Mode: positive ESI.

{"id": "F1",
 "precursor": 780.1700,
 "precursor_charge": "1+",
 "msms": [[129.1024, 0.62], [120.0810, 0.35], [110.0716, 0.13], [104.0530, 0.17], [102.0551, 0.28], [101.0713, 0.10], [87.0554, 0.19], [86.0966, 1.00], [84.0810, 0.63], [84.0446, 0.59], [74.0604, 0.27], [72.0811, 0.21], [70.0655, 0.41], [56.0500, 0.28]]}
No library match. No confident formula. By mass alone: 129.1024 C6H13N2O+, 120.0810 C8H10N+, 110.0716 C5H8N3+, 102.0551 C4H8NO2+, 101.0713 C4H9N2O+, 87.0554 C3H7N2O+, 86.0966 C5H12N+, 84.0810 C5H10N+, 84.0446 C4H6NO+, 74.0604 C3H8NO+, 72.0811 C4H10N+, 70.0655 C4H8N+, 56.0500 C3H6N+. RT 4.2 min.

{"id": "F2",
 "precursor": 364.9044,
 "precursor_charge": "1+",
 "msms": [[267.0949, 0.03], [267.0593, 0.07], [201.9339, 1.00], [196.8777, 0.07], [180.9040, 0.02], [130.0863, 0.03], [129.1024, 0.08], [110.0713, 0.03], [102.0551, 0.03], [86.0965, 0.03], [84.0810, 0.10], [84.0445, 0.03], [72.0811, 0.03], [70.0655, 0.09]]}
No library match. No confident formula. By mass alone: 129.1024 C6H13N2O+, 84.0810 C5H10N+, 70.0655 C4H8N+. RT 0.3 min.

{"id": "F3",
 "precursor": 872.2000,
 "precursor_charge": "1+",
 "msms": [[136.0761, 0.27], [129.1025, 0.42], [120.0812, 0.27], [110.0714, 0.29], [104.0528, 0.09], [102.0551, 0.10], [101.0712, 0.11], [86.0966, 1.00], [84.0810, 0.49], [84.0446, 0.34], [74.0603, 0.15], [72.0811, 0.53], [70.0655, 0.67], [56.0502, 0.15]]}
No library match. No confident formula. By mass alone: 136.0761 C8H10NO+, 129.1025 C6H13N2O+, 120.0812 C8H10N+, 110.0714 C5H8N3+, 102.0551 C4H8NO2+, 101.0712 C4H9N2O+, 86.0966 C5H12N+, 84.0810 C5H10N+, 84.0446 C4H6NO+, 74.0603 C3H8NO+, 72.0811 C4H10N+, 70.0655 C4H8N+, 56.0502 C3H6N+. RT 5.1 min.

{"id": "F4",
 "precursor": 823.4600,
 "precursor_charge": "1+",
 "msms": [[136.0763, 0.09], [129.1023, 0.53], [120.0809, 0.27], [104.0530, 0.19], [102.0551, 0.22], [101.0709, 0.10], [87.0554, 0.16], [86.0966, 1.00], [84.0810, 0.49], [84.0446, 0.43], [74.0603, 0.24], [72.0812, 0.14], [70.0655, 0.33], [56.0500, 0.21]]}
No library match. No confident formula. By mass alone: 136.0763 C8H10NO+, 129.1023 C6H13N2O+, 120.0809 C8H10N+, 102.0551 C4H8NO2+, 101.0709 C4H9N2O+, 87.0554 C3H7N2O+, 86.0966 C5H12N+, 84.0810 C5H10N+, 84.0446 C4H6NO+, 74.0603 C3H8NO+, 72.0812 C4H10N+, 70.0655 C4H8N+, 56.0500 C3H6N+. RT 4.2 min.

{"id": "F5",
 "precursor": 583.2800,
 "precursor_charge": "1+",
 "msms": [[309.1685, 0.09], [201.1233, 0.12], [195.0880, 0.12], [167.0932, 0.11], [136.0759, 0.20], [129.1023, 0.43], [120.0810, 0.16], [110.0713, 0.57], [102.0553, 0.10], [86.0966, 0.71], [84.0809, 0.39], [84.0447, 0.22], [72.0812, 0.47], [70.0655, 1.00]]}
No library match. Formula candidates: C27H43N4O8S+, score 0.37. By mass alone: 167.0932 C7H11N4O+, 136.0759 C8H10NO+, 129.1023 C6H13N2O+, 120.0810 C8H10N+, 110.0713 C5H8N3+, 102.0553 C4H8NO2+, 86.0966 C5H12N+, 84.0809 C5H10N+, 84.0447 C4H6NO+, 72.0812 C4H10N+, 70.0655 C4H8N+. RT 2.9 min.

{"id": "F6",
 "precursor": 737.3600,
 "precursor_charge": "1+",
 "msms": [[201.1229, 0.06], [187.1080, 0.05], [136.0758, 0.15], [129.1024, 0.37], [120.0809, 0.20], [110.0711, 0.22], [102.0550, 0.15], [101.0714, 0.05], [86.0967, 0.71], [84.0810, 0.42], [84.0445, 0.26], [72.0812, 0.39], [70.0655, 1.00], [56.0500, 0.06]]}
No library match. No confident formula. By mass alone: 136.0758 C8H10NO+, 129.1024 C6H13N2O+, 120.0809 C8H10N+, 110.0711 C5H8N3+, 102.0550 C4H8NO2+, 86.0967 C5H12N+, 84.0810 C5H10N+, 84.0445 C4H6NO+, 72.0812 C4H10N+, 70.0655 C4H8N+, 56.0500 C3H6N+. RT 3.6 min.

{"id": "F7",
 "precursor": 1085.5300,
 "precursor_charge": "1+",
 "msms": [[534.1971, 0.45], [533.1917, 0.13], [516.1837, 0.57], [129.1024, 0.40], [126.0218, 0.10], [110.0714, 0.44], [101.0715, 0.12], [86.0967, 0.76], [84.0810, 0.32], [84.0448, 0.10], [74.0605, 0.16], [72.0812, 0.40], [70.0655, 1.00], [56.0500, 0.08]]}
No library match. No confident formula. By mass alone: 129.1024 C6H13N2O+, 110.0714 C5H8N3+, 101.0715 C4H9N2O+, 86.0967 C5H12N+, 84.0810 C5H10N+, 84.0448 C4H6NO+, 74.0605 C3H8NO+, 72.0812 C4H10N+, 70.0655 C4H8N+, 56.0500 C3H6N+. RT 3.7 min.

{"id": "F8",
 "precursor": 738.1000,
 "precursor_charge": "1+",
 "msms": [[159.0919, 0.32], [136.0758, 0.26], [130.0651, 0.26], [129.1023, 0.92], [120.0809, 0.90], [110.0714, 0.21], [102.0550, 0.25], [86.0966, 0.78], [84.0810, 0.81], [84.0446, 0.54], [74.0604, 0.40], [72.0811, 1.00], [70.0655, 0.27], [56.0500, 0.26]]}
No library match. No confident formula. By mass alone: 159.0919 C10H11N2+, 136.0758 C8H10NO+, 130.0651 C9H8N+, 129.1023 C6H13N2O+, 120.0809 C8H10N+, 110.0714 C5H8N3+, 102.0550 C4H8NO2+, 86.0966 C5H12N+, 84.0810 C5H10N+, 84.0446 C4H6NO+, 74.0604 C3H8NO+, 72.0811 C4H10N+, 70.0655 C4H8N+, 56.0500 C3H6N+. RT 4.0 min.

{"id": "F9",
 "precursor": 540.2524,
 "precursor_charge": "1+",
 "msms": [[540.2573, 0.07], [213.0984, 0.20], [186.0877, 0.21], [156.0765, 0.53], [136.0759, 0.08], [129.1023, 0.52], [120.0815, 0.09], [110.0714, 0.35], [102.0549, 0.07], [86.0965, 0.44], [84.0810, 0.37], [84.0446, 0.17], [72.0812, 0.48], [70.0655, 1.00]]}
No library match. No confident formula. By mass alone: 156.0765 C6H10N3O2+, 136.0759 C8H10NO+, 129.1023 C6H13N2O+, 120.0815 C8H10N+, 110.0714 C5H8N3+, 102.0549 C4H8NO2+, 86.0965 C5H12N+, 84.0810 C5H10N+, 84.0446 C4H6NO+, 72.0812 C4H10N+, 70.0655 C4H8N+. RT 2.3 min.

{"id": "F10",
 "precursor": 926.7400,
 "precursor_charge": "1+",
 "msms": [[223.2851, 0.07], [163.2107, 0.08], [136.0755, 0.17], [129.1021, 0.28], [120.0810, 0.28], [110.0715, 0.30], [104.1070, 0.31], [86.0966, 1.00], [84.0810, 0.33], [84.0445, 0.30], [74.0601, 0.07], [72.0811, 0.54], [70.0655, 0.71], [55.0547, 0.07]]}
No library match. No confident formula. By mass alone: 136.0755 C8H10NO+, 129.1021 C6H13N2O+, 120.0810 C8H10N+, 110.0715 C5H8N3+, 104.1070 C5H14NO+, 86.0966 C5H12N+, 84.0810 C5H10N+, 84.0445 C4H6NO+, 74.0601 C3H8NO+, 72.0811 C4H10N+, 70.0655 C4H8N+, 55.0547 C4H7+. RT 5.9 min.

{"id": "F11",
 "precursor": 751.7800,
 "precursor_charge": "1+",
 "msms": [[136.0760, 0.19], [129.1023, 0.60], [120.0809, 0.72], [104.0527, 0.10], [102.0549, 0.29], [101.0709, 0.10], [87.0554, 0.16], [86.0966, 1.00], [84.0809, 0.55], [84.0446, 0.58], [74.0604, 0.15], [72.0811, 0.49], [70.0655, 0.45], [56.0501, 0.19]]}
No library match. No confident formula. By mass alone: 136.0760 C8H10NO+, 129.1023 C6H13N2O+, 120.0809 C8H10N+, 102.0549 C4H8NO2+, 101.0709 C4H9N2O+, 87.0554 C3H7N2O+, 86.0966 C5H12N+, 84.0809 C5H10N+, 84.0446 C4H6NO+, 74.0604 C3H8NO+, 72.0811 C4H10N+, 70.0655 C4H8N+, 56.0501 C3H6N+. RT 4.3 min.

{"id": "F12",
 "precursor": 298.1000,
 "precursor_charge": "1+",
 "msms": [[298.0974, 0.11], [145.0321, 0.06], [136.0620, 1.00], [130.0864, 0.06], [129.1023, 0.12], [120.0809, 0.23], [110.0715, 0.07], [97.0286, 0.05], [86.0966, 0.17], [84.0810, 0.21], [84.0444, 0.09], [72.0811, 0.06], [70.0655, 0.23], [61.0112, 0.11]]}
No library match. No confident formula. By mass alone: 130.0864 C6H12NO2+, 129.1023 C6H13N2O+, 120.0809 C8H10N+, 110.0715 C5H8N3+, 86.0966 C5H12N+, 84.0810 C5H10N+, 84.0444 C4H6NO+, 72.0811 C4H10N+, 70.0655 C4H8N+. RT 0.5 min.

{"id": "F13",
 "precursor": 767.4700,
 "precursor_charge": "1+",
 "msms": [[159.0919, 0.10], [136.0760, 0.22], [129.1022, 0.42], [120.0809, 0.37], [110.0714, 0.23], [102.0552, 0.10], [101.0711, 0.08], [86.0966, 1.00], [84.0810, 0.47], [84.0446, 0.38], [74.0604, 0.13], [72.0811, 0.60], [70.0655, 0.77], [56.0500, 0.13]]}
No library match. No confident formula. By mass alone: 159.0919 C10H11N2+, 136.0760 C8H10NO+, 129.1022 C6H13N2O+, 120.0809 C8H10N+, 110.0714 C5H8N3+, 102.0552 C4H8NO2+, 101.0711 C4H9N2O+, 86.0966 C5H12N+, 84.0810 C5H10N+, 84.0446 C4H6NO+, 74.0604 C3H8NO+, 72.0811 C4H10N+, 70.0655 C4H8N+, 56.0500 C3H6N+. RT 4.9 min.

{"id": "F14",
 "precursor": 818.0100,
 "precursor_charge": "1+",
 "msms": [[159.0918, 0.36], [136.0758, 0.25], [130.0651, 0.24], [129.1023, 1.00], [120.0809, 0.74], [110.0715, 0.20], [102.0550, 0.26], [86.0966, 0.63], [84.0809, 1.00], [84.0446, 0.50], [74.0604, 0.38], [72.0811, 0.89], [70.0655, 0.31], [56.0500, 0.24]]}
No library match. No confident formula. By mass alone: 159.0918 C10H11N2+, 136.0758 C8H10NO+, 130.0651 C9H8N+, 129.1023 C6H13N2O+, 120.0809 C8H10N+, 110.0715 C5H8N3+, 102.0550 C4H8NO2+, 86.0966 C5H12N+, 84.0809 C5H10N+, 84.0446 C4H6NO+, 74.0604 C3H8NO+, 72.0811 C4H10N+, 70.0655 C4H8N+, 56.0500 C3H6N+. RT 4.0 min.

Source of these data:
Organism: Mus musculus
Instrument: Q Exactive
Study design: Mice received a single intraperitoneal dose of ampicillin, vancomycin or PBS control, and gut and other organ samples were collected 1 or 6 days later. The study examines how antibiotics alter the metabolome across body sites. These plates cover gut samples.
Material: duodenum
Method: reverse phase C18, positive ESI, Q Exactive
Extract: methanol-water (1:1)
Data set: ABX 3D Mouse Plates 1-16
Keywords: 3DMouse
Accession: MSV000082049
